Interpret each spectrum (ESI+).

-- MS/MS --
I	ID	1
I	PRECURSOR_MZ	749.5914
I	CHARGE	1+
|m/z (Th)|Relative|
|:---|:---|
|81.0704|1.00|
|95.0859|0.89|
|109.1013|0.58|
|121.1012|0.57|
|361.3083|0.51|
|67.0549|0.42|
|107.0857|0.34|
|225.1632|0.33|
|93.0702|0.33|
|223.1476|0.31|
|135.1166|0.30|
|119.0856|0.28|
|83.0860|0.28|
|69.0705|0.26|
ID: Low-mass fragments fit 135.1166 C10H15+, 121.1012 C9H13+, 119.0856 C9H11+, 109.1013 C8H13+, 107.0857 C8H11+, 93.0702 C7H9+. Elutes at 54.5 min.

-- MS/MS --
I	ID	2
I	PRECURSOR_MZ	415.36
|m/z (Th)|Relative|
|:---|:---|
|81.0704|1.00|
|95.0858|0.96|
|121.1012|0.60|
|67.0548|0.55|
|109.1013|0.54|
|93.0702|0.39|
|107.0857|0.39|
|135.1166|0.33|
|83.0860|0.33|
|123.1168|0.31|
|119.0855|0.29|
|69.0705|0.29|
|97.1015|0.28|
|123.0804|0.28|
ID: Low-mass fragments fit 135.1166 C10H15+, 123.1168 C9H15+, 123.0804 C8H11O+, 121.1012 C9H13+, 119.0855 C9H11+, 109.1013 C8H13+, 107.0857 C8H11+, 97.1015 C7H13+, 95.0858 C7H11+, 93.0702 C7H9+. Elutes at 54.4 min.

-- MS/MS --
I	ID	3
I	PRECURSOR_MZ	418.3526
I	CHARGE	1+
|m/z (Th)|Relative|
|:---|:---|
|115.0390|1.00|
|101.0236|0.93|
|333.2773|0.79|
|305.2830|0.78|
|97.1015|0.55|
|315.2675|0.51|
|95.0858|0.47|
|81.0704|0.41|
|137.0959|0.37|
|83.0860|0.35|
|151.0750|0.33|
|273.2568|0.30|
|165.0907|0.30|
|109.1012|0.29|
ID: Low-mass fragments fit 137.0959 C9H13O+, 115.0390 C5H7O3+, 109.1012 C8H13+, 101.0236 C4H5O3+, 97.1015 C7H13+, 95.0858 C7H11+. Elutes at 54.1 min.

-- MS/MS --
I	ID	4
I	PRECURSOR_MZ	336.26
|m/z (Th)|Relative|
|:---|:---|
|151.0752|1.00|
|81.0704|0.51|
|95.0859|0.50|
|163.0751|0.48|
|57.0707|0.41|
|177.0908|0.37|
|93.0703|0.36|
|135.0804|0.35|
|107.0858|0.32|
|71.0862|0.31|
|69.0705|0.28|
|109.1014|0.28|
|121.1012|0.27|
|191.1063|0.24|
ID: Low-mass fragments fit 135.0804 C9H11O+, 121.1012 C9H13+, 109.1014 C8H13+, 107.0858 C8H11+. Elutes at 54.5 min.

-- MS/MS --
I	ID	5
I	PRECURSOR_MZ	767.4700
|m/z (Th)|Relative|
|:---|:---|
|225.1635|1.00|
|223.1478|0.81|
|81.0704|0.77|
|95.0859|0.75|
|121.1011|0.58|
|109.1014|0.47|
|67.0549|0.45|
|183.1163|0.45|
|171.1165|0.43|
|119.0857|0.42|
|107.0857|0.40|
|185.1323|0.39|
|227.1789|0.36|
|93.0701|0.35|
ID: Low-mass fragments fit 171.1165 C13H15+, 121.1011 C9H13+, 119.0857 C9H11+, 109.1014 C8H13+, 107.0857 C8H11+, 93.0701 C7H9+. Elutes at 54.5 min.

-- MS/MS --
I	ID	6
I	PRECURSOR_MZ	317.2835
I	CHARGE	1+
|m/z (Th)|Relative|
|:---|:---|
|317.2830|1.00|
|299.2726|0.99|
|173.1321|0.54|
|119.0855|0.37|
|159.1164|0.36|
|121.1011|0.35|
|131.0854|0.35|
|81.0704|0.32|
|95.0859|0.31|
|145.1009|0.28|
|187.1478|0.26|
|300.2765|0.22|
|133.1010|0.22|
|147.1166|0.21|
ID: Low-mass fragments fit 173.1321 C13H17+, 159.1164 C12H15+, 147.1166 C11H15+, 145.1009 C11H13+, 133.1010 C10H13+, 131.0854 C10H11+, 121.1011 C9H13+, 119.0855 C9H11+, 95.0859 C7H11+. Elutes at 54.5 min.

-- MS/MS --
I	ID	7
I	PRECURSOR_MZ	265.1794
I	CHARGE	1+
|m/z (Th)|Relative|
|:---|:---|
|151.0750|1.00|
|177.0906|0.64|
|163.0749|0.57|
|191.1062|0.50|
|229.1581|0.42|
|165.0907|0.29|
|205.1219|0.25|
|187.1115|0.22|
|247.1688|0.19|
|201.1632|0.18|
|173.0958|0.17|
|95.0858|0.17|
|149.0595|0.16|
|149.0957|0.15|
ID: Low-mass fragments fit 149.0957 C10H13O+, 95.0858 C7H11+. Elutes at 54.5 min.

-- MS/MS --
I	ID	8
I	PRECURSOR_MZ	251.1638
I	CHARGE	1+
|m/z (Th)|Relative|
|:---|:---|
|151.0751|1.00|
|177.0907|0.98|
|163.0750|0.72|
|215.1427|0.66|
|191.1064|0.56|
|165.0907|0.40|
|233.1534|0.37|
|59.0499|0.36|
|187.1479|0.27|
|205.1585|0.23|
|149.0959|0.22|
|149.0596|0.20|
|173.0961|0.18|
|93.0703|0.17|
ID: Low-mass fragments fit 151.0751 C9H11O2+, 149.0959 C10H13O+. Elutes at 54.6 min.

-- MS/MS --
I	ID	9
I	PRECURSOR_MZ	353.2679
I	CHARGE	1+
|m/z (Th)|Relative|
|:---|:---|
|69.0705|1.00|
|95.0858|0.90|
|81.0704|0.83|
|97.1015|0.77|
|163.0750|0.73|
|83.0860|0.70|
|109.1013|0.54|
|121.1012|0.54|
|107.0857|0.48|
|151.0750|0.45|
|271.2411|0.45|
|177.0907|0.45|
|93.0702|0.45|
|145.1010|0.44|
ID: Low-mass fragments fit 145.1010 C11H13+, 121.1012 C9H13+, 109.1013 C8H13+, 107.0857 C8H11+, 97.1015 C7H13+, 95.0858 C7H11+, 93.0702 C7H9+. Elutes at 54.1 min.

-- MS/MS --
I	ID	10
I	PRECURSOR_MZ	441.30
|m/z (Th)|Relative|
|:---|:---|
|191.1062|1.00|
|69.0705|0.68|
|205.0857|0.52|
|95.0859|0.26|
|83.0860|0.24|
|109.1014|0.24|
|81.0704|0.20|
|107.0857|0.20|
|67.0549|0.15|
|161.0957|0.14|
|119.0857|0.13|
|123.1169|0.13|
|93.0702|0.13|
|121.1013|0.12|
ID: Low-mass fragments fit 123.1169 C9H15+, 121.1013 C9H13+, 119.0857 C9H11+, 109.1014 C8H13+, 107.0857 C8H11+, 95.0859 C7H11+, 93.0702 C7H9+. Elutes at 54.5 min.

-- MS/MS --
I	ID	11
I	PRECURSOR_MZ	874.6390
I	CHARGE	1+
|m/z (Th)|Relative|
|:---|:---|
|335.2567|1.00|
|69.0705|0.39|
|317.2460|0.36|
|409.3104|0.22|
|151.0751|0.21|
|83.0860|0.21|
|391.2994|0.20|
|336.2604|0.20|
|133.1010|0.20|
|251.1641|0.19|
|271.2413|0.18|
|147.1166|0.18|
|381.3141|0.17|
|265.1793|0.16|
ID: Low-mass fragments fit 151.0751 C9H11O2+, 147.1166 C11H15+, 133.1010 C10H13+. Elutes at 54.2 min.

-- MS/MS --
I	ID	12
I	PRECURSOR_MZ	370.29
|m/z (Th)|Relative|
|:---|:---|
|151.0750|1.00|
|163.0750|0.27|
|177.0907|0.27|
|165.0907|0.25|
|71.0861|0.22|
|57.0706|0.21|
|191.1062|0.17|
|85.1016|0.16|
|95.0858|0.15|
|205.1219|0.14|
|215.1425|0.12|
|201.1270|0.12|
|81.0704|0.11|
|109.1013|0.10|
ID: Low-mass fragments fit 109.1013 C8H13+, 95.0858 C7H11+. Elutes at 54.6 min.

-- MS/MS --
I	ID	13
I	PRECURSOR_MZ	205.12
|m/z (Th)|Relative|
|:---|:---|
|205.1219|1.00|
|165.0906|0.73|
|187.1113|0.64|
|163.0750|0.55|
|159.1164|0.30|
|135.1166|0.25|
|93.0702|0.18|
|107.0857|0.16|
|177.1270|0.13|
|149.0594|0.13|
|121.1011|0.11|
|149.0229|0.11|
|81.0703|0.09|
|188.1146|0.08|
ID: Low-mass fragments fit 159.1164 C12H15+, 135.1166 C10H15+, 121.1011 C9H13+, 107.0857 C8H11+, 93.0702 C7H9+. Elutes at 54.7 min.

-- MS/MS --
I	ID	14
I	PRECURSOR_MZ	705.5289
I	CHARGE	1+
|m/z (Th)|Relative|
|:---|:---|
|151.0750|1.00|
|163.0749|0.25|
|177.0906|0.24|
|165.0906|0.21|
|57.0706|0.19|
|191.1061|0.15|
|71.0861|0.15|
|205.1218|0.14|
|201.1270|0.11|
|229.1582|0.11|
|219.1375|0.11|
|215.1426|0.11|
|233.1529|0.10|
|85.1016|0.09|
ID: Unknown. Elutes at 54.5 min.

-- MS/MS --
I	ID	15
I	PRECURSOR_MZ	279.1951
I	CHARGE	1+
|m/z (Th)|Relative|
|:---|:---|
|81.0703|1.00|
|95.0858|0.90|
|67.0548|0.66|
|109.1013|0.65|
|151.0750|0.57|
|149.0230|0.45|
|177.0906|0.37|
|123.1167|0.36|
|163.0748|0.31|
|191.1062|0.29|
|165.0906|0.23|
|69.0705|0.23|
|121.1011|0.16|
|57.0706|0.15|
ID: Low-mass fragments fit 123.1167 C9H15+, 121.1011 C9H13+, 109.1013 C8H13+, 95.0858 C7H11+. Elutes at 54.6 min.

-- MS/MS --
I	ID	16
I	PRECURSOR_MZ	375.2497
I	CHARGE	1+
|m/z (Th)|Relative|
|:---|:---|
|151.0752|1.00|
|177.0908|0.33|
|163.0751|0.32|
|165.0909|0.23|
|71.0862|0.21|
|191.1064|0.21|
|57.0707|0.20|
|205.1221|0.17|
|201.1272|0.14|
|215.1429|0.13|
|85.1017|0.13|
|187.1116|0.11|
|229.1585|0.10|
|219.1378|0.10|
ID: Low-mass fragments fit 165.0909 C10H13O2+, 151.0752 C9H11O2+. Elutes at 54.6 min.

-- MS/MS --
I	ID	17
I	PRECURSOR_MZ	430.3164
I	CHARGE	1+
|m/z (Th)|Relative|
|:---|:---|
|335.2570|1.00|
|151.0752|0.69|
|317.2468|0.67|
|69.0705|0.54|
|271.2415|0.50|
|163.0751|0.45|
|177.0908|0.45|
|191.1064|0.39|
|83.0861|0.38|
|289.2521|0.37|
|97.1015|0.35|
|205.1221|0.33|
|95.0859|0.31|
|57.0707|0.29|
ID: Low-mass fragments fit 151.0752 C9H11O2+, 97.1015 C7H13+. Elutes at 54.2 min.

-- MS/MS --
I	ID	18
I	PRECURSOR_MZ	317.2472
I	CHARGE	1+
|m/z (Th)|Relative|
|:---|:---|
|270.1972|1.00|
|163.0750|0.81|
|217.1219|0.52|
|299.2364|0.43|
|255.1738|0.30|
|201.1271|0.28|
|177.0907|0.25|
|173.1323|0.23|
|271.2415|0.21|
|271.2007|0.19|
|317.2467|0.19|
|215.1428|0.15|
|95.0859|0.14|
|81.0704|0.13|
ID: Low-mass fragments fit 173.1323 C13H17+, 95.0859 C7H11+. Elutes at 54.6 min.

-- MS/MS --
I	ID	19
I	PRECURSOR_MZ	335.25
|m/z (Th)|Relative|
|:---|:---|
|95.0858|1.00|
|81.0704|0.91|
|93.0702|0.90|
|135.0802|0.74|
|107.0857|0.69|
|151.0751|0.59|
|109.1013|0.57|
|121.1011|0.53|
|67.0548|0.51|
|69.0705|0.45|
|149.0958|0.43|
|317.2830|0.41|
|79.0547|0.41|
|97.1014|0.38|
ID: Low-mass fragments fit 135.0802 C9H11O+, 121.1011 C9H13+, 109.1013 C8H13+, 107.0857 C8H11+, 97.1014 C7H13+, 95.0858 C7H11+, 93.0702 C7H9+. Elutes at 54.5 min.

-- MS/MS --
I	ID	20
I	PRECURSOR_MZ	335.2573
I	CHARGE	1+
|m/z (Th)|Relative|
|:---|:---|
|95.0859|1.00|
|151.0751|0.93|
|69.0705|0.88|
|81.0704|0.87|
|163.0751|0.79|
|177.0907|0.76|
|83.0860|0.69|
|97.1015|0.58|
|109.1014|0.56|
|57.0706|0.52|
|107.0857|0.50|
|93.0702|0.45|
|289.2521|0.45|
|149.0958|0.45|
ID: Low-mass fragments fit 151.0751 C9H11O2+, 149.0958 C10H13O+, 109.1014 C8H13+, 107.0857 C8H11+, 97.1015 C7H13+, 95.0859 C7H11+, 93.0702 C7H9+. Elutes at 54.1 min.

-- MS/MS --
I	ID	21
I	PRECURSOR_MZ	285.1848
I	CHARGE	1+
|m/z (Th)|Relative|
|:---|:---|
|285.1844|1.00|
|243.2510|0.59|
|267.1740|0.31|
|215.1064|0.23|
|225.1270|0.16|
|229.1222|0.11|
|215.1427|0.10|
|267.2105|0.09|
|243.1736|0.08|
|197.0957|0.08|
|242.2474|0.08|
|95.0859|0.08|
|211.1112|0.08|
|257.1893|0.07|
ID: Low-mass fragments fit 95.0859 C7H11+. Elutes at 54.3 min.

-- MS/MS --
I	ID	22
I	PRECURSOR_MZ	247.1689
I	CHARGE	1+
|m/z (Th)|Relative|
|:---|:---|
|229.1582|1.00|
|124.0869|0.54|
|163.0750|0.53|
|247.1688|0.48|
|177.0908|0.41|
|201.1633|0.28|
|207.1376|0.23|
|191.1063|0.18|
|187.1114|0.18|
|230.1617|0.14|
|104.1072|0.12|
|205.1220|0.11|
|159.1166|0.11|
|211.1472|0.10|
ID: Possibly a dimer of the ion at 124.0869. Low-mass fragments fit 159.1166 C12H15+. Elutes at 54.6 min.

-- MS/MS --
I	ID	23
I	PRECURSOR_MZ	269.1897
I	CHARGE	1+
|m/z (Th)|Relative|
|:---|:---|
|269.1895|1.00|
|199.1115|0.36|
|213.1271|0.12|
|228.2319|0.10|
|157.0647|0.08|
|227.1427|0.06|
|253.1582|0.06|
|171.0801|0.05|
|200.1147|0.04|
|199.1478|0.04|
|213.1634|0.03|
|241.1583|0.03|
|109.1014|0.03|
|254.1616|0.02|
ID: Low-mass fragments fit 109.1014 C8H13+. Elutes at 54.5 min.

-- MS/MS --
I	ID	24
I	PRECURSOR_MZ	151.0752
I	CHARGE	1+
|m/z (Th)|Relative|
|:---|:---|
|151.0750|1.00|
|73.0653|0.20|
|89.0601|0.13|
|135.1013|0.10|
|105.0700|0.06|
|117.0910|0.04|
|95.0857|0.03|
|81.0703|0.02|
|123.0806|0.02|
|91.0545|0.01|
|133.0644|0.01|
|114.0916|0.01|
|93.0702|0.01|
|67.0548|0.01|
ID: Low-mass fragments fit 123.0806 C8H11O+, 105.0700 C8H9+, 95.0857 C7H11+, 91.0545 C7H7+, 89.0601 C4H9O2+. Commonly read as 89.0601 (polyethylene glycol unit), though other structures fit. Elutes at 54.5 min.

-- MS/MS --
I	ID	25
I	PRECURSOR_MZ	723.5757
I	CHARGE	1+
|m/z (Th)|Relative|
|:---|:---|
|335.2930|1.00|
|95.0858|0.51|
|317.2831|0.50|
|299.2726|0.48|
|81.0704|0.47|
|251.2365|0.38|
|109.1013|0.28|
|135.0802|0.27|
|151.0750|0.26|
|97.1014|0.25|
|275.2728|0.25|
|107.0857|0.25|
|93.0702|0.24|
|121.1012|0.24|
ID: Low-mass fragments fit 135.0802 C9H11O+, 121.1012 C9H13+, 109.1013 C8H13+, 107.0857 C8H11+, 97.1014 C7H13+, 95.0858 C7H11+, 93.0702 C7H9+. Elutes at 54.5 min.

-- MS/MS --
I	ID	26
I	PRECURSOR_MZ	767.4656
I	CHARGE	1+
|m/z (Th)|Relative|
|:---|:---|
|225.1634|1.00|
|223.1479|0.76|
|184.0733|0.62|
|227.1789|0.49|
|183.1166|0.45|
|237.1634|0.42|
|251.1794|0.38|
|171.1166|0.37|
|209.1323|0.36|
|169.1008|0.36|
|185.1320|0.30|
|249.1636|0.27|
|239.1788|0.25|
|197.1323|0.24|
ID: Low-mass fragments fit 171.1166 C13H15+, 169.1008 C13H13+. Elutes at 54.2 min.

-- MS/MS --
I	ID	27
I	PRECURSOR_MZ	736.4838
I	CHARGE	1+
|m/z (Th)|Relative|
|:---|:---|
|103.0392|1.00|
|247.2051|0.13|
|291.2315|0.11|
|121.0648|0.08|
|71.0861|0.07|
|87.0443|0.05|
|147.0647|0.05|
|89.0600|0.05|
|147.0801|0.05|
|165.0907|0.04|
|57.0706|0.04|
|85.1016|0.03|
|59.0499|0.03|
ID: Low-mass fragments fit 121.0648 C8H9O+, 103.0392 C4H7O3+. Elutes at 54.3 min.

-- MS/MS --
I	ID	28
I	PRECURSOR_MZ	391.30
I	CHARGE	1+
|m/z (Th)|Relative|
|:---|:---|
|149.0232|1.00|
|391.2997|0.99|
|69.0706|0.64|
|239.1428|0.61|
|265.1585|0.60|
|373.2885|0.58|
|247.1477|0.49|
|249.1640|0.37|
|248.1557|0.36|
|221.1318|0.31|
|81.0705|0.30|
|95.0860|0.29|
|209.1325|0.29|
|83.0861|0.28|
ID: No annotation. Elutes at 54.2 min.

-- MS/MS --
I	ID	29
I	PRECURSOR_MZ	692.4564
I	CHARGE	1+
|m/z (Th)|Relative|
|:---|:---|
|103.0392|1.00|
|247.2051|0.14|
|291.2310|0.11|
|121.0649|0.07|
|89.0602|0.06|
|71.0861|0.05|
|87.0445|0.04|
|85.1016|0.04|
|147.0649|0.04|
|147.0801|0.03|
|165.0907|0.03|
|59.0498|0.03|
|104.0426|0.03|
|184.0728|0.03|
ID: Low-mass fragments fit 121.0649 C8H9O+, 103.0392 C4H7O3+. Elutes at 54.5 min.

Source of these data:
Source: Aspergillus wentii
Instrument: Q Exactive
Dataset: FAC-MS A terreus
Accession: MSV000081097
